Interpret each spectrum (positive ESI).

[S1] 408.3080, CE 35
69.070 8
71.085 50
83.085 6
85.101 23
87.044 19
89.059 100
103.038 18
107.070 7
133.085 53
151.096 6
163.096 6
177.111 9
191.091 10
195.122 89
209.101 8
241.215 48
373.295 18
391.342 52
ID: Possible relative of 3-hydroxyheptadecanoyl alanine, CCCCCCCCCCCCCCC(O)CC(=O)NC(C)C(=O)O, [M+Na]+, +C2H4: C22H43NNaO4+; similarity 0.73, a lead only. The spectrum may be mixed. RT 106 s.

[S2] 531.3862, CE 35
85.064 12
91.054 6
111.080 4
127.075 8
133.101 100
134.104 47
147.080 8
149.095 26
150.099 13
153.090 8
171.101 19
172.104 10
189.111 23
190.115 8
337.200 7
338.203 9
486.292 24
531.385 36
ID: No confident match or formula. The spectrum may be mixed. RT 107 s.

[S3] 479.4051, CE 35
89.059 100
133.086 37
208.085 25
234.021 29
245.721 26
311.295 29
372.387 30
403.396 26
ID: No confident match or formula. RT 107 s.

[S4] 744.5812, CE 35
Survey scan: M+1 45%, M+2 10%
85.101 14 C6H13+
87.043 11 C4H7O2+
89.059 100 C4H9O2+
90.062 14
97.101 8 C7H13+
117.090 13 C6H13O2+
133.085 83 C6H13O3+
134.089 14
177.111 43 C8H17O4+
178.115 9
221.137 11 C10H21O5+
313.309 19 C20H41O2+
314.312 19
357.335 7 C22H45O3+
358.339 16
503.305 8 C22H47O12+
504.309 10
728.558 92
ID: Tentatively CCCCCCCCCCCCCCCCOCCOCCOCCOCCOCCOCCOCCOCCOCCOCCOCCO or a related isomer (C38H78O12, [M+NH4]+). Class: Organooxygen compounds. Estimated probability 0.52. RT 107 s.
Structure candidates for C38H78O12 [M+NH4]+, most likely first: 30% CCCCCCCCCCCCCCCCOCCOCCOCCOCCOCCOCCOCCOCCOCCOCCOCCO | 70% other

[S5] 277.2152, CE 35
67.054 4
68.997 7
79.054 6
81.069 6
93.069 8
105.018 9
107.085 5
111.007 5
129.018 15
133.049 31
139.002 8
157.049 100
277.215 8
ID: Ion formula C18H29O2+; adduct and structure open. A better scan would help confirm this. Some main peaks are unassigned, so the spectrum may be mixed. The spectrum may be mixed. RT 108 s.

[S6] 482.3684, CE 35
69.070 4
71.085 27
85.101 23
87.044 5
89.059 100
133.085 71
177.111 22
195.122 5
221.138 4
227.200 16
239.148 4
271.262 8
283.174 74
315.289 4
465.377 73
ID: Not annotated. The spectrum may be mixed. RT 108 s.

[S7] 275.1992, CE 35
57.070 80 C4H9+
63.928 26
67.993 30
71.085 39 C5H11+
79.054 30 C6H7+
89.059 70
95.085 41 C7H11+
105.070 37 C8H9+
119.085 36 C9H11+
131.085 49 C10H11+
145.100 30 C11H13+
215.179 30 C16H23+ (loss of C2H4O2)
219.011 29
253.289 26
275.200 100 C18H27O2+ precursor
ID: Likely formula C18H26O2 ([M+H]+, ion C18H27O2+). Estimated probability 0.72. The spectrum may be mixed. RT 109 s.
Structure candidates for C18H26O2 [M+H]+, most likely first: 11% CC=CC=CC#CC=CCCCCCCCOC(C)=O (in silico) | 89% other

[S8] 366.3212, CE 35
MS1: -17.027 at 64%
67.009 15
78.981 19
85.101 26 C6H13+
89.059 100
117.090 27 C6H13O2+
133.085 45
135.056 19
195.122 65 C8H19O5+
199.168 40 C12H23O2+
265.199 21 C13H29O5+
279.056 16
302.940 17
349.294 35 C19H41O5+ (loss of NH3)
ID: Best ion formula, uncertain: C19H44NO5+. A better scan would help confirm this. Estimated probability 0.79. RT 109 s.

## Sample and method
Sample origin: Homo sapiens
Instrument: Obitrap ID-X Tribrid
Method: HILIC, positive ESI, metabolomics
Clinical group: deceased body donor
Time: 2-10 days (fresh, pre-placement)
Decomposition stage: Fresh
Material: tibial bone
Dataset: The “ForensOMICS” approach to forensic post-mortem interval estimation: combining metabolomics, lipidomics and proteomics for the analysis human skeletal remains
